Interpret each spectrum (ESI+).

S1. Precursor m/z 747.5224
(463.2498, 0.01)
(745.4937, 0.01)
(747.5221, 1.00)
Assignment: The ion is C38H76NaO12+. Another ion of the same compound would help confirm this. It comes off at 21.1 min.

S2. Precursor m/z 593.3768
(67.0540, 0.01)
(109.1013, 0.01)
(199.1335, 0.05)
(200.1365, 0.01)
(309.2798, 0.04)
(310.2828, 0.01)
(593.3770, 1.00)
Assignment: By mass alone: 109.1013 C8H13+, 67.0540 C5H7+. It comes off at 20.8 min.

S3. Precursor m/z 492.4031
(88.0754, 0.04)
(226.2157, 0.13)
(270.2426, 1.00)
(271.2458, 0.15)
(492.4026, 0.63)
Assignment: [M+Na]+ of C28H55NO4; a weak lead is 2-[dodecanoyl(2-hydroxyethyl)amino]ethyl dodecanoate, CCCCCCCCCCCC(=O)OCCN(CCO)C(=O)CCCCCCCCCCC or something close to it. Confidence 0.54. It comes off at 21.5 min.
Candidates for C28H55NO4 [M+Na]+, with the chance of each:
2-[dodecanoyl(2-hydroxyethyl)amino]ethyl dodecanoate, CCCCCCCCCCCC(=O)OCCN(CCO)C(=O)CCCCCCCCCCC 0.54
something else 0.46
Peak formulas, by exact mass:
88.0754: C4H10NO+
226.2157: C14H28NO+
270.2426: C16H32NO2+
492.4026: C28H55NNaO4+ precursor

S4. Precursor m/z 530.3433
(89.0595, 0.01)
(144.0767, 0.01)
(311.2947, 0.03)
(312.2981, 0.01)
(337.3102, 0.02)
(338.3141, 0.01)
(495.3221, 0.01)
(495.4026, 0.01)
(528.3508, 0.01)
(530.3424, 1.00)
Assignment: By mass alone: 144.0767 C5H10N3O2+, 89.0595 C4H9O2+. Possible markers: 89.0595 (polyethylene glycol unit). It comes off at 21.4 min.

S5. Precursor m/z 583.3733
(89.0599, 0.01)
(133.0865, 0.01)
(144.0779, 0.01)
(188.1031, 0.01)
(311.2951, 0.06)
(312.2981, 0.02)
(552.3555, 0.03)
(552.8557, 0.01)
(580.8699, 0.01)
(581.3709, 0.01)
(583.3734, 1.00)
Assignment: By mass alone: 133.0865 C6H13O3+, 89.0599 C4H9O2+. It comes off at 21.4 min.

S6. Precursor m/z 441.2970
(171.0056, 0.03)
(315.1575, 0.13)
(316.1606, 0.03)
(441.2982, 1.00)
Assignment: [M+Na]+ of C26H42O4; a weak lead is Diisononyl phthalate, CC(C)CCCCCCOC(=O)c1ccccc1C(=O)OCCCCCCC(C)C or something close to it. Confidence 0.52. It comes off at 21.4 min.
Candidates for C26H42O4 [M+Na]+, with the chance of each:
Diisononyl phthalate, CC(C)CCCCCCOC(=O)c1ccccc1C(=O)OCCCCCCC(C)C 0.52
Bis(3,5,5-trimethylhexyl) phthalate, CC(CCOC(=O)c1ccccc1C(=O)OCCC(C)CC(C)(C)C)CC(C)(C)C 0.12
bis(2,4-dimethylheptyl) benzene-1,2-dicarboxylate, CCCC(C)CC(C)COC(=O)c1ccccc1C(=O)OCC(C)CC(C)CCC 0.08
Dinonyl phthalate, CCCCCCCCCOC(=O)c1ccccc1C(=O)OCCCCCCCCC 0.05
Di(2,6-dimethyl-4-heptyl) phthalate, CC(C)CC(CC(C)C)OC(=O)c1ccccc1C(=O)OC(CC(C)C)CC(C)C 0.04
something else 0.19
Peak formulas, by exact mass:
315.1575: C17H24NaO4+
441.2982: C26H42NaO4+ precursor

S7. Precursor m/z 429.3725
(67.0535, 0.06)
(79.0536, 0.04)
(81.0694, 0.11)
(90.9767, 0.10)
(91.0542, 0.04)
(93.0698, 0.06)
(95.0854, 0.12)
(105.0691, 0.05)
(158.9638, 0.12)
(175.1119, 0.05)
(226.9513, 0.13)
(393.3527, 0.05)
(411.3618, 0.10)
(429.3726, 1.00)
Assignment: Tentative composition C29H49O2+. Likely class: Steroids and steroid derivatives. Confidence 0.77. It comes off at 21.9 min.
Candidates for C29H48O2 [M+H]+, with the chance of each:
CCC(CCC(C)C1CCC2C3C(=O)C=C4CC(O)CCC4(C)C3CCC12C)C(C)C 0.24
1alpha-Hydroxyvitamin D5, C=C1C(=CC=C2CCCC3(C)C2CCC3C(C)CCC(CC)C(C)C)CC(O)CC1O 0.07
1alpha-hydroxy-26,27-dimethylvitamin D3, C=C1C(=CC=C2CCCC3(C)C2CCC3C(C)CCCC(CC)CC)CC(O)CC1O 0.07
6alpha-hydroxystigmast-4-en-3-one, CCC(CCC(C)C1CCC2C3CC(O)C4=CC(=O)CCC4(C)C3CCC12C)C(C)C 0.07
CCC(CCC(C)C1CCC2C3C(C=O)=C4CC(O)CCC4(C)C3CCC12C)C(C)C 0.05
something else 0.50
Peak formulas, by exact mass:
67.0535: C5H7+
79.0536: C6H7+
81.0694: C6H9+
91.0542: C7H7+
93.0698: C7H9+
95.0854: C7H11+
105.0691: C8H9+
175.1119: C12H15O+
393.3527: C29H45+ (loss of 2 H2O)
411.3618: C29H47O+ (loss of H2O)
429.3726: C29H49O2+ precursor

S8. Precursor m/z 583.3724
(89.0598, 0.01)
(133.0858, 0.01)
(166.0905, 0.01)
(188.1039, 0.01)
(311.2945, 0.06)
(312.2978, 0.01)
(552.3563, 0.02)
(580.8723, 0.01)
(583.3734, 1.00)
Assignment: By mass alone: 133.0858 C6H13O3+, 89.0598 C4H9O2+. It comes off at 21.4 min.

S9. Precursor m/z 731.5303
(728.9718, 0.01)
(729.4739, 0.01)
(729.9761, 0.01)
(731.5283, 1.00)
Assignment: Tentative composition C38H76NaO11+. Another ion of the same compound would help confirm this. It comes off at 22.3 min.

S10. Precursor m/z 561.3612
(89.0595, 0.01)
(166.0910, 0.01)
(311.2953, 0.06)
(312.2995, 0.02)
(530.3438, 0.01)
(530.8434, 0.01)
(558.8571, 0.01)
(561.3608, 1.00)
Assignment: By mass alone: 89.0595 C4H9O2+. It comes off at 21.4 min.

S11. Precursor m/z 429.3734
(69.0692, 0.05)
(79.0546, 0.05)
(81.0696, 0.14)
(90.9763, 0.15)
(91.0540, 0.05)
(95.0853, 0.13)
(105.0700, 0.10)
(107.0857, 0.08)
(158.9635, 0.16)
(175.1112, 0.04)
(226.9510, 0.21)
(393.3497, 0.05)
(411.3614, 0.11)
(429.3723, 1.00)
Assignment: Tentative composition C29H49O2+. Likely class: Steroids and steroid derivatives. Confidence 0.77. It comes off at 21.9 min.
Candidates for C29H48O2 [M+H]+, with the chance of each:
CCC(CCC(C)C1CCC2C3C(=O)C=C4CC(O)CCC4(C)C3CCC12C)C(C)C 0.24
1alpha-Hydroxyvitamin D5, C=C1C(=CC=C2CCCC3(C)C2CCC3C(C)CCC(CC)C(C)C)CC(O)CC1O 0.07
1alpha-hydroxy-26,27-dimethylvitamin D3, C=C1C(=CC=C2CCCC3(C)C2CCC3C(C)CCCC(CC)CC)CC(O)CC1O 0.07
6alpha-hydroxystigmast-4-en-3-one, CCC(CCC(C)C1CCC2C3CC(O)C4=CC(=O)CCC4(C)C3CCC12C)C(C)C 0.07
CCC(CCC(C)C1CCC2C3C(C=O)=C4CC(O)CCC4(C)C3CCC12C)C(C)C 0.05
something else 0.50
Peak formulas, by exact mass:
69.0692: C5H9+
79.0546: C6H7+
81.0696: C6H9+
91.0540: C7H7+
95.0853: C7H11+
105.0700: C8H9+
107.0857: C8H11+
175.1112: C12H15O+
411.3614: C29H47O+ (loss of H2O)
429.3723: C29H49O2+ precursor

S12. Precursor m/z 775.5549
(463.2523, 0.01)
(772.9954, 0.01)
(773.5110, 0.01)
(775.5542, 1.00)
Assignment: Tentative composition C40H80NaO12+. Another ion of the same compound would help confirm this. It comes off at 22.3 min.

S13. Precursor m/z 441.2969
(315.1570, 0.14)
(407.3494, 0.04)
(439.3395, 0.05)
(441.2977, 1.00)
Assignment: [M+Na]+ of C26H42O4; a weak lead is Diisononyl phthalate, CC(C)CCCCCCOC(=O)c1ccccc1C(=O)OCCCCCCC(C)C or something close to it. Likely class: Benzene and substituted derivatives. This scan alone may not settle the call. Confidence 0.69. It comes off at 21.4 min.
Candidates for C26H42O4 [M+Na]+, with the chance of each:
Diisononyl phthalate, CC(C)CCCCCCOC(=O)c1ccccc1C(=O)OCCCCCCC(C)C 0.46
Bis(3,5,5-trimethylhexyl) phthalate, CC(CCOC(=O)c1ccccc1C(=O)OCCC(C)CC(C)(C)C)CC(C)(C)C 0.11
bis(2,4-dimethylheptyl) benzene-1,2-dicarboxylate, CCCC(C)CC(C)COC(=O)c1ccccc1C(=O)OCC(C)CC(C)CCC 0.07
Dinonyl phthalate, CCCCCCCCCOC(=O)c1ccccc1C(=O)OCCCCCCCCC 0.05
Di(2,6-dimethyl-4-heptyl) phthalate, CC(C)CC(CC(C)C)OC(=O)c1ccccc1C(=O)OC(CC(C)C)CC(C)C 0.04
something else 0.27
Peak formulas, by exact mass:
315.1570: C17H24NaO4+
441.2977: C26H42NaO4+ precursor

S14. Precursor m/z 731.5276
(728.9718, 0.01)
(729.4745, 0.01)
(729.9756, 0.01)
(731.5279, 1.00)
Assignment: Tentative composition C38H76NaO11+. Another ion of the same compound would help confirm this. It comes off at 22.3 min.

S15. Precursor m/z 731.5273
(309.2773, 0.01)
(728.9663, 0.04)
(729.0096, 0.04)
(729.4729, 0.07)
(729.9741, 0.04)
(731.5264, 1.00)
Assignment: Tentative composition C38H76NaO11+. Another ion of the same compound would help confirm this. It comes off at 22.2 min.

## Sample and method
Listed for the study as a whole: Alphaproteobacteria, Gammaproteobacteria, Epsilonproteobacteria, Rubrobacteridae
Acquired on: maXis
Extract: acetone extract of biomass
Material: bacterial cells
Method: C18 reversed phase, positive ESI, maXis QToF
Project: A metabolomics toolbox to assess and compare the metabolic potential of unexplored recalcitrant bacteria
